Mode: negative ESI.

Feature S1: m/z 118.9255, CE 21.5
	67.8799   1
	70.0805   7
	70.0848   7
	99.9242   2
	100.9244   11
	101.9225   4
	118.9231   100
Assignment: Likely inorganic or metal-containing ion. The spectrum may be mixed. Elutes at 24.0 min.

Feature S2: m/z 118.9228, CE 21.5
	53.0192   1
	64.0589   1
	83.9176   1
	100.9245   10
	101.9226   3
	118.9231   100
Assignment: Likely inorganic or metal-containing ion. The spectrum may be mixed. Elutes at 24.0 min.

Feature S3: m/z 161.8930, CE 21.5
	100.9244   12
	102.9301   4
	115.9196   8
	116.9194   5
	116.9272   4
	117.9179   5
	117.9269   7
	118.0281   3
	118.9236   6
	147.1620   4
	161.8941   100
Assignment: Likely inorganic or metal-containing ion. The spectrum may be mixed. Elutes at 24.0 min.

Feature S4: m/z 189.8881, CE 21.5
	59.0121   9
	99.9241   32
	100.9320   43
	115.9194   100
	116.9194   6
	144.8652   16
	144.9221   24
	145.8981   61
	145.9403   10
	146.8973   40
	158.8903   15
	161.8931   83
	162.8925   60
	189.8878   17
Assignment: Likely inorganic or metal-containing ion. The spectrum may be mixed. Elutes at 24.0 min.

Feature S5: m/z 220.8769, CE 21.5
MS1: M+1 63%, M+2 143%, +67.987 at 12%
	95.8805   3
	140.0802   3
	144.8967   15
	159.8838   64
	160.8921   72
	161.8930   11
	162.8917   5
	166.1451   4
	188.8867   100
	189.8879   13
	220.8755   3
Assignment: Likely inorganic or metal-containing ion. Elutes at 24.0 min.

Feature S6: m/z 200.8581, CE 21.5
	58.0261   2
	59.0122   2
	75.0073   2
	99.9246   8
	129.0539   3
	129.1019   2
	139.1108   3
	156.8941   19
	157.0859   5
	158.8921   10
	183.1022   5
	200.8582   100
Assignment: Likely inorganic or metal-containing ion. The spectrum may be mixed. Elutes at 23.9 min.

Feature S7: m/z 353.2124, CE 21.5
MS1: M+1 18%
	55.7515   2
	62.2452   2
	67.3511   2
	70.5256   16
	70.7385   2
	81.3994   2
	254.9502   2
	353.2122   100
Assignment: Ion formula probably C23H29O3-. This scan alone may not settle the call. Elutes at 23.9 min.

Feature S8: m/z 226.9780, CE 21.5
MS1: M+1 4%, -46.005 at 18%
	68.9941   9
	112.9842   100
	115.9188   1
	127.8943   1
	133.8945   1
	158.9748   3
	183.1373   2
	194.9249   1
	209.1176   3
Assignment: Likely inorganic or metal-containing ion. This scan alone may not settle the call. Elutes at 24.0 min.

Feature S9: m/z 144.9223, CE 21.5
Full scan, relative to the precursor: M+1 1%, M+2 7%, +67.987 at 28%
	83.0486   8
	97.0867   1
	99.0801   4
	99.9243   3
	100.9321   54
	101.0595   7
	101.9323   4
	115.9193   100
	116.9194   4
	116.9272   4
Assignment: Likely inorganic or metal-containing ion. Elutes at 24.0 min.

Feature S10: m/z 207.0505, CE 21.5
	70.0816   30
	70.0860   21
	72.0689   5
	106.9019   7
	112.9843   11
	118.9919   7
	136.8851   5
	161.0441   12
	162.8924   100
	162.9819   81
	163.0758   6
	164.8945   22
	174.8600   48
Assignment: Likely inorganic or metal-containing ion. The spectrum may be mixed. Elutes at 24.0 min.

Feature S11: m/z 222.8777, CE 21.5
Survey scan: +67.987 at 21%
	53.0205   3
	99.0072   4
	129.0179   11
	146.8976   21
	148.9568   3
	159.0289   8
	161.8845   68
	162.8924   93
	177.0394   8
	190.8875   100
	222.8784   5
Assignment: Likely inorganic or metal-containing ion. Elutes at 24.0 min.

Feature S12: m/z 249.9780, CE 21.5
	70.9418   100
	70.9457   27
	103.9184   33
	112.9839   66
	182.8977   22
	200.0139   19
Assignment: Likely inorganic or metal-containing ion. The spectrum may be mixed. Elutes at 24.0 min.

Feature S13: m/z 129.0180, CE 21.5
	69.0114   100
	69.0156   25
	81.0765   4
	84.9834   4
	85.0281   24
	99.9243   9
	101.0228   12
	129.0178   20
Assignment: Likely inorganic or metal-containing ion. This scan alone may not settle the call. The spectrum may be mixed. Elutes at 24.0 min.

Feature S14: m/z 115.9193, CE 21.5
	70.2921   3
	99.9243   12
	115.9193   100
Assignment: Likely inorganic or metal-containing ion. This scan alone may not settle the call. Elutes at 24.0 min.

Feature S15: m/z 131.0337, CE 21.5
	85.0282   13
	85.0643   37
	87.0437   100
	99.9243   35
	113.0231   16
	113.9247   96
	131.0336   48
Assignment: Neutral losses: CO2 to 87.0437. The spectrum may be mixed. Elutes at 24.0 min.

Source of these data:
Source: Solanum lycopersicum
Instrument: Thermo Q Exactive Plus Orbitrap
Extract: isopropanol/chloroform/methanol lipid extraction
Material: roots
Method: C30 reversed phase, negative mode
Treatment: hypoxia (48 h waterlogging)
Strain: Moneymaker
This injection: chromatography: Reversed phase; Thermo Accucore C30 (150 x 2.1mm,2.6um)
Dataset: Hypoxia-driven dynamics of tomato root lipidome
